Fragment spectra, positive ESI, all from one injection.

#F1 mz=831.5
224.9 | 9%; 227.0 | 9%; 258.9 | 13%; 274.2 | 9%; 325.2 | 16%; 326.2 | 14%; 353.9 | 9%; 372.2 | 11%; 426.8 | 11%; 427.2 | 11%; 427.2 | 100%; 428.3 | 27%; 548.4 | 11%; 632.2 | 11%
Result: Tentative composition C48H72NaO10+. This spectrum alone may not be enough to confirm it. Elutes at 6.3 min.

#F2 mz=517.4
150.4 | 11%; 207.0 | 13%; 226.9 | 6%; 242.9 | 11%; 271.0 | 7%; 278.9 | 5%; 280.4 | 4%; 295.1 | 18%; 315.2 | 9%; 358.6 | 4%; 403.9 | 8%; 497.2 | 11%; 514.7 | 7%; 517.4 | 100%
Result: Ion formula C26H54NaO8+; adduct and structure open. This ion alone may not settle the call. Elutes at 7.0 min.

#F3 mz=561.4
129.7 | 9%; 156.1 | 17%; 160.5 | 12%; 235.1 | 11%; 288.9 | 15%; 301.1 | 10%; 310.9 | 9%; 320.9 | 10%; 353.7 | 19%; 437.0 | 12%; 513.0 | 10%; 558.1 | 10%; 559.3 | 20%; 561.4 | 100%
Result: Tentative composition C28H58NaO9+. This ion alone may not settle the call. Elutes at 7.0 min.

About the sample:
Study organism: Homo sapiens
Acquired on: maXis
Preparation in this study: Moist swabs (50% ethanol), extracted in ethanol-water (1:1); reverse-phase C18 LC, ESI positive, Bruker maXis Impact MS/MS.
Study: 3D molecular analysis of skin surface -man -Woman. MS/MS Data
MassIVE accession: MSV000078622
